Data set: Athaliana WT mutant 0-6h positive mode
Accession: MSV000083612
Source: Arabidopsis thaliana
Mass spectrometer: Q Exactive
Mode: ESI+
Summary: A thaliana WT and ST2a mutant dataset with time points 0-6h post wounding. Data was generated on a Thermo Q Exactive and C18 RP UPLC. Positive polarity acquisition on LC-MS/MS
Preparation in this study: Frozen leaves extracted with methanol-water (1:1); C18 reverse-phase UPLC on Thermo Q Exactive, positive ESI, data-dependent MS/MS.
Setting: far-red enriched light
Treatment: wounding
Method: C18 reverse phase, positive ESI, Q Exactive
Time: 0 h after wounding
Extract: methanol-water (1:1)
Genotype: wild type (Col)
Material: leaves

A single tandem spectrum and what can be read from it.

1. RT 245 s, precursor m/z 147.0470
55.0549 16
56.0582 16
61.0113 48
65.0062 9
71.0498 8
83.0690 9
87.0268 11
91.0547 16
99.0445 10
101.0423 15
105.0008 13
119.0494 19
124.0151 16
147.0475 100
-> Ion formula probably C6H11O2S+.
Peaks:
  55.0549 = C4H7+ (C2H4O2S lost)
  61.0113 = C2H5S+ (C4H6O2 lost)
  65.0062 = CH5OS+ (C5H6O lost)
  71.0498 = C4H7O+ (C2H4OS lost)
  87.0268 = C4H7S+ (C2H4O2 lost)
  99.0445 = C5H7O2+ (CH4S lost)
  101.0423 = C5H9S+ (CH2O2 lost)
  105.0008 = C3H5O2S+ (C3H6 lost)
  147.0475 = C6H11O2S+ precursor
Possible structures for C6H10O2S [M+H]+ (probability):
  5-(methylsulfanylmethyl)oxolan-2-one, CSCC1CCC(=O)O1, p=0.09
  5-methyl-4-methylsulfanyloxolan-2-one, CSC1CC(=O)OC1C, p=0.04
  something else, p=0.87
